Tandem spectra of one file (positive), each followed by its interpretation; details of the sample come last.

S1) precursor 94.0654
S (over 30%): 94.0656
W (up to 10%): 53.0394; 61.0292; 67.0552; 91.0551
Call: Losses from the precursor: HCN to 67.0552. Ion formula probably C6H8N+. Estimated probability 0.89. RT = 14.1 min Collision energy 30.

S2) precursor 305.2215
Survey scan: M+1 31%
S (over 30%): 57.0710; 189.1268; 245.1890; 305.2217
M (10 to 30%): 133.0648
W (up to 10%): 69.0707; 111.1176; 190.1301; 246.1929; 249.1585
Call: Ion formula probably C18H29N2O2+. Another ion of the same compound would help confirm this. RT = 14.1 min Collision energy 30.

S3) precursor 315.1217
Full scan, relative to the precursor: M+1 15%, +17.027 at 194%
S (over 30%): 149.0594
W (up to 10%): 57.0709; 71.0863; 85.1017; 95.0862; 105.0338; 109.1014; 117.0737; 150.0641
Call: Likely Diethylene glycol dibenzoate, O=C(OCCOCCOC(=O)c1ccccc1)c1ccccc1 (C18H18O5, [M+H]+). Estimated probability 0.84. RT = 14.1 min Collision energy 30.
Ranked candidates for C18H18O5 [M+H]+: Diethylene glycol dibenzoate, O=C(OCCOCCOC(=O)c1ccccc1)c1ccccc1 0.84 | other 0.16

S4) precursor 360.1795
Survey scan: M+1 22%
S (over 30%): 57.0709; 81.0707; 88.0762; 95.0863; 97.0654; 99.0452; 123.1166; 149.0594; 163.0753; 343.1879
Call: Ion formula probably C20H26NO5+. Estimated probability 0.72. RT = 14.1 min Collision energy 30.

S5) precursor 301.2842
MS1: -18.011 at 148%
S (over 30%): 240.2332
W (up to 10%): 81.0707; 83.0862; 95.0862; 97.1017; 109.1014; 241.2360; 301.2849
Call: [M+H]+ of C17H36N2O2; probably lauramidopropyl dimethylamine oxide, CCCCCCCCCCCC(=O)NCCC[N+](C)(C)[O-] or a near isomer. Likely class: Fatty Acyls. Estimated probability 0.76. RT = 14.1 min Collision energy 30.
Ranked candidates for C17H36N2O2 [M+H]+: lauramidopropyl dimethylamine oxide, CCCCCCCCCCCC(=O)NCCC[N+](C)(C)[O-] 0.76 | other 0.24

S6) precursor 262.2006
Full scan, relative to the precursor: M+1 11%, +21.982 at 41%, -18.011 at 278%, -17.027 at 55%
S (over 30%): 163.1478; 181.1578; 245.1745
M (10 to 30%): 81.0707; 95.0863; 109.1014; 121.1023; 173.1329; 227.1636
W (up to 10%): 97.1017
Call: Losses from the precursor: NH3 to 245.1745. The ion is C13H28NO4+. RT = 14.1 min Collision energy 30.

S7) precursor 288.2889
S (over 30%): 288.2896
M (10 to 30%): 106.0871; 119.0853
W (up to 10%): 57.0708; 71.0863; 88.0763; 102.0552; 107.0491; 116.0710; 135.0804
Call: The ion is C17H38NO2+. RT = 14.1 min Collision energy 30.

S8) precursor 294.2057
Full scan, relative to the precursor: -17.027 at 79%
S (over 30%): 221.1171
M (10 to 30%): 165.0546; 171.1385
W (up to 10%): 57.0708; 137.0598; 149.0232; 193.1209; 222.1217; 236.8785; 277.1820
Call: Ion C17H28NO3+, likely [M+NH4]+ of C17H24O3; structure open. Estimated probability 0.87. RT = 14.1 min Collision energy 30.

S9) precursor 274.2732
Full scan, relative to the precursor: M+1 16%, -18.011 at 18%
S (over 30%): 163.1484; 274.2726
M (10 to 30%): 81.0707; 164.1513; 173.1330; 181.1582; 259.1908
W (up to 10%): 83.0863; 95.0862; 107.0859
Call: Not annotated. RT = 14.1 min Collision energy 30.

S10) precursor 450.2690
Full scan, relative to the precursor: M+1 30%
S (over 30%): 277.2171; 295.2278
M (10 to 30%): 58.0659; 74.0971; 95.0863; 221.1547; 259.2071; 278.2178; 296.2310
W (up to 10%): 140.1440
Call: Ion formula probably C21H40NO9+. This spectrum alone may not be enough to confirm it. Estimated probability 0.60. RT = 14.2 min Collision energy 30.

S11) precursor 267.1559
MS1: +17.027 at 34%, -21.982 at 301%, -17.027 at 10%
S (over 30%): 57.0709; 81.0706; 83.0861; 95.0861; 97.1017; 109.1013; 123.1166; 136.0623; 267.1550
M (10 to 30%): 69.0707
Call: Low-mass fragments fit 136.0623 C5H6N5+, 109.1013 C8H13+, 95.0861 C7H11+. Often a marker: 136.0623 (protonated adenine); isomers are possible. RT = 14.2 min Collision energy 30.

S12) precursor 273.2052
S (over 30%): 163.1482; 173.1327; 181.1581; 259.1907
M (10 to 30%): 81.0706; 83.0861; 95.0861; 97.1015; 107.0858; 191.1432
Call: Ion C15H29O4+, likely [M+H]+ of C15H28O4; structure open. Likely class: Fatty Acyls. Estimated probability 0.98. RT = 14.2 min Collision energy 30.
Ranked candidates for C15H28O4 [M+H]+: Dimethyl brassylate, COC(=O)CCCCCCCCCCCC(=O)OC 0.15 | other 0.85

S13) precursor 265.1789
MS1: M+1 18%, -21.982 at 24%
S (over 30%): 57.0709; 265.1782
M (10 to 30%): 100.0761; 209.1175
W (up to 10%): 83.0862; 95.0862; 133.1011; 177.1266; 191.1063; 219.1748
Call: Losses from the precursor: C4H8 to 209.1175. Low-mass fragments fit 133.1011 C10H13+, 100.0761 C5H10NO+, 95.0862 C7H11+. RT = 14.2 min Collision energy 30.

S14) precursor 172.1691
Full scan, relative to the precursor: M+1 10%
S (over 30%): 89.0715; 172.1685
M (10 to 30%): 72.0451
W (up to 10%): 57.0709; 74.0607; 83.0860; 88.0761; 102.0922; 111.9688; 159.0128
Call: Low-mass fragments fit 88.0761 C4H10NO+, 83.0860 C6H11+, 72.0451 C3H6NO+. RT = 14.2 min Collision energy 30.

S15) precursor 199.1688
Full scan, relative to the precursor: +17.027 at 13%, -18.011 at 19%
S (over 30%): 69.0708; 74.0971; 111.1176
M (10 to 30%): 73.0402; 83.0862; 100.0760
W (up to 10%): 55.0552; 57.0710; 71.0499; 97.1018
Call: Ion C12H23O2+, likely [M+H]+ of C12H22O2; structure open. Estimated probability 0.87. RT = 14.2 min Collision energy 30.

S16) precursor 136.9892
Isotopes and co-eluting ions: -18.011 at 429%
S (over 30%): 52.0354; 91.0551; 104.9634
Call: Probably not a sample metabolite as such: iron adduct ion, FeC2H9O3+. A better scan would help confirm this. Estimated probability 0.94. RT = 14.2 min Collision energy 30.

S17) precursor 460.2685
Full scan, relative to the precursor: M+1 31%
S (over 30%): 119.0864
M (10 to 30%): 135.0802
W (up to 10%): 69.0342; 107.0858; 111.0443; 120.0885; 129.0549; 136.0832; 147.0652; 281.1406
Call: Low-mass fragments fit 119.0864 C9H11+. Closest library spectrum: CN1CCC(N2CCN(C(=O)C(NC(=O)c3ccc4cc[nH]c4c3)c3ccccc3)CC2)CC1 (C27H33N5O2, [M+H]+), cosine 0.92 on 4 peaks; too weak to name it. RT = 14.2 min Collision energy 30.

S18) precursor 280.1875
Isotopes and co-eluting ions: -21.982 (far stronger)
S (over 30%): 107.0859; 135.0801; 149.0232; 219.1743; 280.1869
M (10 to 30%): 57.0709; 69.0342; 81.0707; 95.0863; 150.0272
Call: Low-mass fragments fit 95.0863 C7H11+, 81.0707 C6H9+, 69.0342 C4H5O+. RT = 14.2 min Collision energy 30.

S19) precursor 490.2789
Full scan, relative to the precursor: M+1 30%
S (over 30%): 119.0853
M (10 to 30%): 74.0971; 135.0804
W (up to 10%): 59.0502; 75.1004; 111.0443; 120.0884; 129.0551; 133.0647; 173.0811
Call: Ion formula probably C27H40NO7+. Estimated probability 0.51. RT = 14.2 min Collision energy 30.

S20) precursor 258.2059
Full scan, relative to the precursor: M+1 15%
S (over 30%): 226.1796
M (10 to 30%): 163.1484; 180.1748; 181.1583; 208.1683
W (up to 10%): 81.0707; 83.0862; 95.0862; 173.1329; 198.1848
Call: Ion C14H28NO3+, likely [M+H]+ of C14H27NO3; structure open. RT = 14.2 min Collision energy 30.

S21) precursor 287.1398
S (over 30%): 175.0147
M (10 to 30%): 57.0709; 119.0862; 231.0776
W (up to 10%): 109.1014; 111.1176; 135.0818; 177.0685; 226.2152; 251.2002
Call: Losses from the precursor: C4H8 to 231.0776. Ion formula probably C14H24O4P+. Another ion of the same compound would help confirm this. RT = 14.3 min Collision energy 30.

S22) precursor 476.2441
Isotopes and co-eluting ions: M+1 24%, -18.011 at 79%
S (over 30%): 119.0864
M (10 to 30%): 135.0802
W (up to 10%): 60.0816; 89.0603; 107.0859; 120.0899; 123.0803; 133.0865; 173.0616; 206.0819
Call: Low-mass fragments fit 133.0865 C6H13O3+, 119.0864 C9H11+, 89.0603 C4H9O2+. RT = 14.3 min Collision energy 30.

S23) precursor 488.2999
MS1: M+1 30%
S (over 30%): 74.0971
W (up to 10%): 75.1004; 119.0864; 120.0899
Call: Ion formula probably C28H42NO6+. A better scan would help confirm this. Estimated probability 0.79. RT = 14.3 min Collision energy 30.

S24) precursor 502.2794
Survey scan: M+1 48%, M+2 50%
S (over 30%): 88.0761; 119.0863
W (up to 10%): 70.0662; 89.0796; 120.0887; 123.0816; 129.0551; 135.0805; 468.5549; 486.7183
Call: Low-mass fragments fit 119.0863 C9H11+, 88.0761 C4H10NO+. Formula candidates: C28H40NO7+, score 0.51. RT = 14.3 min Collision energy 30.

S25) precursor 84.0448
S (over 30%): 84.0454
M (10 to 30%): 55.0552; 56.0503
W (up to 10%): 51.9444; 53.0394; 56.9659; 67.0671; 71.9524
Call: Losses from the precursor: CO to 56.0503. Low-mass fragments fit 56.0503 C3H6N+. RT = 14.3 min Collision energy 30.

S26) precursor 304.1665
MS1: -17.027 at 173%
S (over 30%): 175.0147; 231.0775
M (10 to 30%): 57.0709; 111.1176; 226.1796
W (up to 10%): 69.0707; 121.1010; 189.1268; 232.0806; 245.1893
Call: The ion is C14H27NO4P+. Another ion of the same compound would help confirm this. RT = 14.3 min Collision energy 30.

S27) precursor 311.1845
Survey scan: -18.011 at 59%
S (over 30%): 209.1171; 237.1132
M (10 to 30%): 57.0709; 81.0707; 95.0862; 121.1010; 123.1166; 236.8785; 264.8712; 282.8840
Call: Ion formula probably C17H27O5+. Estimated probability 0.81. RT = 14.3 min Collision energy 30.

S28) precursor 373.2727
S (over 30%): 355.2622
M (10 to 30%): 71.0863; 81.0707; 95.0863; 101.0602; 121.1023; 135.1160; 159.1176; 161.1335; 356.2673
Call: The ion is C24H37O3+. Likely class: Steroids and steroid derivatives. Estimated probability 0.99. RT = 14.3 min Collision energy 30.
Ranked candidates: Muricholic acid, CC(CCC(=O)O)C1CCC2C3C(O)C(O)C4CC(O)CCC4(C)C3CCC12C as [M+H-2H2O]+ 0.07 | 3a,7k-chenodeoxy-cholic-acid, CC(CCC(=O)O)C1CCC2C3C(=O)CC4CC(O)CCC4(C)C3CCC12C as [M+H-H2O]+ 0.06 | other 0.87

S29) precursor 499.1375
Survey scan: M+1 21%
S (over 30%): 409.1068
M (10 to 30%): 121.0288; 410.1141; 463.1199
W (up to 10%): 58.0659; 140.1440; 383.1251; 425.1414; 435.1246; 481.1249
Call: Losses from the precursor: 2 H2O to 463.1199. Low-mass fragments fit 58.0659 C3H8N+. RT = 14.3 min Collision energy 30.

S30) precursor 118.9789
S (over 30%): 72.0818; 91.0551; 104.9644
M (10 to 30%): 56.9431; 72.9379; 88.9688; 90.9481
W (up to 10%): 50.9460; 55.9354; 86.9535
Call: Likely inorganic or metal-containing ion. A better scan would help confirm this. Estimated probability 0.78. RT = 14.3 min Collision energy 30.

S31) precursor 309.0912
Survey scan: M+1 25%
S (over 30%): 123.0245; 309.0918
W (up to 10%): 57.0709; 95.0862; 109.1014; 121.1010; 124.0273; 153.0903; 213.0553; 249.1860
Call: Ion C19H14FO3+, likely [M+H]+ of C19H13FO3; structure open. Estimated probability 0.77. RT = 14.3 min Collision energy 30.
Ranked candidates for C19H13FO3 [M+H]+: (4-fluorophenyl)-[4-(4-hydroxyphenoxy)phenyl]methanone, O=C(c1ccc(F)cc1)c1ccc(Oc2ccc(O)cc2)cc1 0.13 | other 0.87

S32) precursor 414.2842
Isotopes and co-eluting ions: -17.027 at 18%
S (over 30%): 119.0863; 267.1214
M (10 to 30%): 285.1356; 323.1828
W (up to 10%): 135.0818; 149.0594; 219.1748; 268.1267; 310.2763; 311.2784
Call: Tentatively CC(C)(C)c1cc(CCC(=O)OCC(CO)(CO)CO)cc(C(C)(C)C)c1O (C22H36O6, [M+NH4]+). Estimated probability 0.62. RT = 14.4 min Collision energy 30.
Ranked candidates for C22H36O6 [M+NH4]+: CC(C)(C)c1cc(CCC(=O)OCC(CO)(CO)CO)cc(C(C)(C)C)c1O 0.62 | other 0.38

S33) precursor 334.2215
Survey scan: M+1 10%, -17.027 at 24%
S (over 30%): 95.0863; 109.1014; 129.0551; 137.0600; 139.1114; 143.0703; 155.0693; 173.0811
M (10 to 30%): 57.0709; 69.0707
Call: Ion C16H32NO6+, likely [M+NH4]+ of C16H28O6; structure open. Estimated probability 0.80. RT = 14.4 min Collision energy 30.

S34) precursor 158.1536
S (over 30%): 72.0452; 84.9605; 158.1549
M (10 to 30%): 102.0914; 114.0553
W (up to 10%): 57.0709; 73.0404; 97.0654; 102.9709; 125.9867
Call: Losses from the precursor: C4H8 to 102.0914. Ion C9H20NO+, likely [M+H]+ of C9H19NO; structure open. RT = 14.4 min Collision energy 30.

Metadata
Source: Homo sapiens
MS platform: Agilent 6545 QTOF
Sample: extract: 80% methanol; strain: MDA-MB-231; genotype: control (empty vector); material: breast cancer cells; chromatography: Reversed phase; Agilent InfityLab Poroshell 120 SB-C18 (100 x 2.1mm, 2.7um)
Title: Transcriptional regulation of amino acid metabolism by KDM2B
